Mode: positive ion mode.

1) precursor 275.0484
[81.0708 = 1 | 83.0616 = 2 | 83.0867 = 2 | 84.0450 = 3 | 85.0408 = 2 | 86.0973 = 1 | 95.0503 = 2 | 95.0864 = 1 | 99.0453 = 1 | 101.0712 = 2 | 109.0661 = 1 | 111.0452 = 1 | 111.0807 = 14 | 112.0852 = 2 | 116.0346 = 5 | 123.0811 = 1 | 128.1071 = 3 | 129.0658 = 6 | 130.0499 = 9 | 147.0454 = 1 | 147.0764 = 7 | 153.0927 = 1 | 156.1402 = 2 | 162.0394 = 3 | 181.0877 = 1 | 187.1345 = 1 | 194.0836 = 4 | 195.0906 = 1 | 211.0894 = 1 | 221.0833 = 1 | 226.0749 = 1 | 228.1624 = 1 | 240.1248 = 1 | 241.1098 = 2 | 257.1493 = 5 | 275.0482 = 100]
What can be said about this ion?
Ion formula probably C13H11N2O3S+. A better scan would help confirm this. tR 88 s.

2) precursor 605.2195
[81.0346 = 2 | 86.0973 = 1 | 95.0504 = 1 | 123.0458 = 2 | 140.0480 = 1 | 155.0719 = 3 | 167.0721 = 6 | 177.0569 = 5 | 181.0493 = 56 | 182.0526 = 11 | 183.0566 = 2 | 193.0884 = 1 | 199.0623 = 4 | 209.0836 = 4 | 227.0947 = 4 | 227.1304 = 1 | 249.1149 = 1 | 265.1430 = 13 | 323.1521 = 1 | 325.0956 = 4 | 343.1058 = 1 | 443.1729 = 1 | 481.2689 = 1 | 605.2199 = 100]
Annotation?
Tentatively Lyoniresinol 9'-glucoside, COc1cc(C2c3c(cc(OC)c(O)c3OC)CC(CO)C2COC2OC(CO)C(O)C(O)C2O)cc(OC)c1O or a related isomer (C28H38O13, [M+Na]+). This ion alone may not settle the call. tR 123 s.
Peak formulas, by exact mass: 181.0493: C9H9O4+ | 265.1430: C15H21O4+ | 605.2199: precursor

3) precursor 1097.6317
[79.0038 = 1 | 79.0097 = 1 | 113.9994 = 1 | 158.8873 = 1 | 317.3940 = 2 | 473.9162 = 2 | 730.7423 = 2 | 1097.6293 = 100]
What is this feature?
Ion formula probably C48H98NaO25+. This ion alone may not settle the call. tR 182 s.

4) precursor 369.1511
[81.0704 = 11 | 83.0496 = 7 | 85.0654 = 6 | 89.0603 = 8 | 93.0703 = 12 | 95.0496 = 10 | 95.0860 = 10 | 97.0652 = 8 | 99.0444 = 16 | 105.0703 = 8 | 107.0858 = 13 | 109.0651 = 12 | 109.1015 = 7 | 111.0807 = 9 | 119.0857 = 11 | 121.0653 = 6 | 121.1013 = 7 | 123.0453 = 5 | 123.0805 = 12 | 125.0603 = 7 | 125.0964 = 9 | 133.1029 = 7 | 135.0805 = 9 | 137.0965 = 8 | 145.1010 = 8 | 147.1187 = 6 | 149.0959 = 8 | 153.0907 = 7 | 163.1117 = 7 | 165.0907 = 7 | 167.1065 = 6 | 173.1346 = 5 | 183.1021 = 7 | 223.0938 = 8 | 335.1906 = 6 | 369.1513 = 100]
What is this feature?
Ion C16H26NaO8+, likely [M+Na]+ of C16H26O8; structure open. This ion alone may not settle the call. tR 207 s.
Peak formulas, by exact mass: 81.0704: C6H9+ | 83.0496: C5H7O+ | 85.0654: C5H9O+ | 89.0603: C4H9O2+ | 93.0703: C7H9+ | 95.0496: C6H7O+ | 95.0860: C7H11+ | 97.0652: C6H9O+ | 99.0444: C5H7O2+ | 105.0703: C8H9+ | 107.0858: C8H11+ | 109.0651: C7H9O+ | 109.1015: C8H13+ | 111.0807: C7H11O+ | 119.0857: C9H11+ | 121.0653: C8H9O+ | 125.0603: C7H9O2+ | 137.0965: C9H13O+ | 145.1010: C11H13+ | 149.0959: C10H13O+ | 153.0907: C9H13O2+ | 163.1117: C11H15O+ | 165.0907: C10H13O2+ | 167.1065: C10H15O2+ | 183.1021: C10H15O3+ | 223.0938: C10H16NaO4+ | 369.1513: precursor

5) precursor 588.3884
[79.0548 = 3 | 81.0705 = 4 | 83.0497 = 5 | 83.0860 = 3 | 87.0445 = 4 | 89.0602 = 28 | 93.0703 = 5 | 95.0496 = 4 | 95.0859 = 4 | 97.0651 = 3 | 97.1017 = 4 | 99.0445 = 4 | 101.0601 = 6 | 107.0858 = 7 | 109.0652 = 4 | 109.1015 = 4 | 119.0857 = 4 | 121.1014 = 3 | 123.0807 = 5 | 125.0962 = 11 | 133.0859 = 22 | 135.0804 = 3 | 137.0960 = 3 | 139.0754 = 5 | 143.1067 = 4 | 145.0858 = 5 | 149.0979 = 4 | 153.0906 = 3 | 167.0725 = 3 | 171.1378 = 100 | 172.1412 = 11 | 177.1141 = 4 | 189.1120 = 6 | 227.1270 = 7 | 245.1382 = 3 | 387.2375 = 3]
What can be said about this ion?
Tentative formulas, best first: C34H54NO7+, score 0.80. If C34H54NO7+: fragments: 227.1270 C12H19O4+, 189.1120 C9H17O4+, 171.1378 C10H19O2+, 145.0858 C7H13O3+, 139.0754 C8H11O2+, 109.1015 C8H13+, 107.0858 C8H11+, 101.0601 C5H9O2+, 99.0445 C5H7O2+, 97.1017 C7H13+, 95.0859 C7H11+, 95.0496 C6H7O+, 93.0703 C7H9+, 83.0497 C5H7O+, 81.0705 C6H9+. tR 261 s.

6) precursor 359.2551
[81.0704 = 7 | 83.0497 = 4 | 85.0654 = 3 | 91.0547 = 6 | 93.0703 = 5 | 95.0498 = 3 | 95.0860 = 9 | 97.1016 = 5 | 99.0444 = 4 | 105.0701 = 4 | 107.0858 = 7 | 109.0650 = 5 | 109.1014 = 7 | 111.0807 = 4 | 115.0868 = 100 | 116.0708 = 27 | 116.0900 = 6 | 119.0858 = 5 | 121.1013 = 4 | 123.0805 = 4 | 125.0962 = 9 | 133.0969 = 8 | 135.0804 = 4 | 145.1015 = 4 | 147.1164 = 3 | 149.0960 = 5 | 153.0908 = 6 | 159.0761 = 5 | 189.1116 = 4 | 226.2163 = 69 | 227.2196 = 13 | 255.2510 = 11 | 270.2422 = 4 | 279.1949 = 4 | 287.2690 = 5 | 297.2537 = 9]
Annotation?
By mass alone: 133.0969 C5H13N2O2+, 119.0858 C9H11+, 116.0708 C5H10NO2+, 115.0868 C5H11N2O+, 109.1014 C8H13+, 109.0650 C7H9O+, 107.0858 C8H11+, 95.0860 C7H11+, 93.0703 C7H9+, 91.0547 C7H7+, 81.0704 C6H9+. Tentative formulas, best first: C18H35N2O5+, score 0.09. tR 275 s.

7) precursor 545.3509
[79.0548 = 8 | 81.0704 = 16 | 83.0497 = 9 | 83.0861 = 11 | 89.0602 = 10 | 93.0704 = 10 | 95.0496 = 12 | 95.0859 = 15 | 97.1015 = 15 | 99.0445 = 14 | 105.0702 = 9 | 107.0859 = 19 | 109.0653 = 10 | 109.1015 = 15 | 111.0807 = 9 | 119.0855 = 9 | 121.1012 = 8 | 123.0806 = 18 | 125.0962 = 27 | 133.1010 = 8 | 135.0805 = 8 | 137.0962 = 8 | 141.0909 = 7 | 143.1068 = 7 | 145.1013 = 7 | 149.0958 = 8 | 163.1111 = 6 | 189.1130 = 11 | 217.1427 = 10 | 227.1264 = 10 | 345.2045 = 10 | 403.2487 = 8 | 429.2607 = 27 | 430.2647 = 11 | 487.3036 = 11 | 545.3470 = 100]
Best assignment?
By mass alone: 145.1013 C11H13+, 143.1068 C8H15O2+, 137.0962 C9H13O+, 133.1010 C10H13+, 119.0855 C9H11+, 111.0807 C7H11O+, 109.1015 C8H13+, 109.0653 C7H9O+, 107.0859 C8H11+, 105.0702 C8H9+, 99.0445 C5H7O2+, 97.1015 C7H13+, 95.0859 C7H11+, 95.0496 C6H7O+, 93.0704 C7H9+, 89.0602 C4H9O2+, 83.0861 C6H11+, 83.0497 C5H7O+, 81.0704 C6H9+, 79.0548 C6H7+. tR 278 s.

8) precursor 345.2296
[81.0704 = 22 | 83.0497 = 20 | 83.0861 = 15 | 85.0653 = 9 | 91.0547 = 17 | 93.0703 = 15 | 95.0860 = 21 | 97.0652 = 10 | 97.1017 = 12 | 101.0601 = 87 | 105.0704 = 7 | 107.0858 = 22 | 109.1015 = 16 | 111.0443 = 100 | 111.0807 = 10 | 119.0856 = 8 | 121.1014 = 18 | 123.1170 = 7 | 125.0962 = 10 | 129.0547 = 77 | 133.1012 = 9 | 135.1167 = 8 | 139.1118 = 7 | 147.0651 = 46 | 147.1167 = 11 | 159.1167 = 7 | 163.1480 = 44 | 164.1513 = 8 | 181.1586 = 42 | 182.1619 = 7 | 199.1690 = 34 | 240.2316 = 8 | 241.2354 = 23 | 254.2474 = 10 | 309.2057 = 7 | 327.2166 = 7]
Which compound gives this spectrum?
By mass alone: 163.1480 C12H19+, 159.1167 C12H15+, 147.1167 C11H15+, 139.1118 C9H15O+, 135.1167 C10H15+, 133.1012 C10H13+, 129.0547 C6H9O3+, 123.1170 C9H15+, 119.0856 C9H11+, 111.0807 C7H11O+, 111.0443 C6H7O2+, 109.1015 C8H13+, 107.0858 C8H11+, 105.0704 C8H9+, 101.0601 C5H9O2+, 97.1017 C7H13+, 97.0652 C6H9O+, 95.0860 C7H11+, 93.0703 C7H9+, 91.0547 C7H7+, 85.0653 C5H9O+, 83.0861 C6H11+, 83.0497 C5H7O+, 81.0704 C6H9+. tR 291 s.

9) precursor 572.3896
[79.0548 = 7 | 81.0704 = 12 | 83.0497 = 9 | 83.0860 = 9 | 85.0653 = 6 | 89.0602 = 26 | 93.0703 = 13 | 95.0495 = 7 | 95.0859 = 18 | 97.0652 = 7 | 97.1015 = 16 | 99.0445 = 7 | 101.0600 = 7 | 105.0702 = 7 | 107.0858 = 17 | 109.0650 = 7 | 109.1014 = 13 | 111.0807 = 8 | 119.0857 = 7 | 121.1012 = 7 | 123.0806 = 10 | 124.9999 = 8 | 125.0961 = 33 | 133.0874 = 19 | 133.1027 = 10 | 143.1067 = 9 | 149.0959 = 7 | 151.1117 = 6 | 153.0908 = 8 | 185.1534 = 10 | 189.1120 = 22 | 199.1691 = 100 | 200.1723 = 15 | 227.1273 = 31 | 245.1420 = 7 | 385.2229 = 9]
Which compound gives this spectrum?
By mass alone: 143.1067 C8H15O2+, 119.0857 C9H11+, 111.0807 C7H11O+, 109.1014 C8H13+, 109.0650 C7H9O+, 107.0858 C8H11+, 105.0702 C8H9+, 101.0600 C5H9O2+, 99.0445 C5H7O2+, 97.1015 C7H13+, 97.0652 C6H9O+, 95.0859 C7H11+, 95.0495 C6H7O+, 93.0703 C7H9+, 89.0602 C4H9O2+, 85.0653 C5H9O+, 83.0860 C6H11+, 83.0497 C5H7O+, 81.0704 C6H9+, 79.0548 C6H7+. Tentative formulas, best first: C29H54N3O8+, score 0.17. tR 296 s.

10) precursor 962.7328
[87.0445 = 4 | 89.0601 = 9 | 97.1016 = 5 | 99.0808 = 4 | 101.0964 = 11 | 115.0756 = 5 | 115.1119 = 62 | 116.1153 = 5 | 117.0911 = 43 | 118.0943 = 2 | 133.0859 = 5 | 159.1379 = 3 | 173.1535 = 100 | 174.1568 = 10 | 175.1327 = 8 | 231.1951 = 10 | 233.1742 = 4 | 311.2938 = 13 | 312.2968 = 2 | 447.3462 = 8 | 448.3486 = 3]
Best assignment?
Ion formula probably C49H104NO16+. tR 360 s.
Peak formulas, by exact mass: 87.0445: C4H7O2+ | 89.0601: C4H9O2+ | 97.1016: C7H13+ | 101.0964: C6H13O+ | 115.0756: C6H11O2+ | 115.1119: C7H15O+ | 117.0911: C6H13O2+ | 133.0859: C6H13O3+ | 173.1535: C10H21O2+ | 175.1327: C9H19O3+ | 231.1951: C13H27O3+ | 311.2938: C20H39O2+ | 447.3462: C28H47O4+
Candidates for C49H100O16 [M+NH4]+, with the chance of each: CCCCOCC(C)OCC(C)OCC(C)OCC(C)OCC(C)OCC(C)OCC(C)OCC(C)OCC(C)OCC(C)OCC(C)OCC(C)OCC(C)OCC(C)OCC(C)O (in silico) (13%) | something else (87%)

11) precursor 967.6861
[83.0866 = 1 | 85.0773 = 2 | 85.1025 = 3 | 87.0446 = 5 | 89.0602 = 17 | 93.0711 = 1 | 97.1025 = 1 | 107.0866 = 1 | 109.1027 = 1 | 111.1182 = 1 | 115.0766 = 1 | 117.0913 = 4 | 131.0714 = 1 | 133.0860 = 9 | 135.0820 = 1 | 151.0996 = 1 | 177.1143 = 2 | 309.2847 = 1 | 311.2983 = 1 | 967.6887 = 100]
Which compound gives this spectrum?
Ion formula probably C49H100NaO16+. This ion alone may not settle the call. tR 363 s.
Peak formulas, by exact mass: 87.0446: C4H7O2+ | 89.0602: C4H9O2+ | 117.0913: C6H13O2+ | 133.0860: C6H13O3+ | 967.6887: precursor

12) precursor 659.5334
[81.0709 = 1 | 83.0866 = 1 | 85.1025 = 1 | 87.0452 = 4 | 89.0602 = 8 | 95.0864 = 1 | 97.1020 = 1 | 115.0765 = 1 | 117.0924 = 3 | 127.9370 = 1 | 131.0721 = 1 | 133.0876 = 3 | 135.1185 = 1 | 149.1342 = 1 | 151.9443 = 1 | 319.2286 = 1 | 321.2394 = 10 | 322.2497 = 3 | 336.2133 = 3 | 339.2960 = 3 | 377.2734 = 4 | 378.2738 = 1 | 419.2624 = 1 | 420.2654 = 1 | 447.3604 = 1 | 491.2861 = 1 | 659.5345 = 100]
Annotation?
By mass alone: 97.1020 C7H13+, 95.0864 C7H11+, 89.0602 C4H9O2+. tR 430 s.

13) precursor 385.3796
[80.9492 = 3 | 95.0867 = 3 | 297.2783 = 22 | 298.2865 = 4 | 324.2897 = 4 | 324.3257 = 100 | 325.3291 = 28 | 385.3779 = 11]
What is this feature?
Ion C23H49N2O2+, likely [M+H]+ of C23H48N2O2; structure open. tR 445 s.
Peak formulas, by exact mass: 297.2783: C19H37O2+ loss of C4H12N2 | 324.3257: C21H42NO+ loss of C2H7NO | 385.3779: precursor
Candidates for C23H48N2O2 [M+H]+, with the chance of each: N,N-dimethyl-3-(octadecanoylamino)propan-1-amine oxide, CCCCCCCCCCCCCCCCCC(=O)NCCC[N+](C)(C)[O-] (49%) | something else (51%)

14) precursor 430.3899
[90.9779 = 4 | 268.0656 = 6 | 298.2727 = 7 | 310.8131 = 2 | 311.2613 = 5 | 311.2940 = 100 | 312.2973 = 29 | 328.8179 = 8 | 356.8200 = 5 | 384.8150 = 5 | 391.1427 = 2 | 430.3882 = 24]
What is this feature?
Tentative formulas, best first: C25H52NO4+, score 0.20. tR 469 s.

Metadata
Listed for the study as a whole: Homo sapiens, environmental samples
Instrument: Orbitrap (Q-Exactive)
Preparation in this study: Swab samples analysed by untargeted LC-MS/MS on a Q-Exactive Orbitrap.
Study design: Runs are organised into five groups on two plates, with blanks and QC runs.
Material: swab
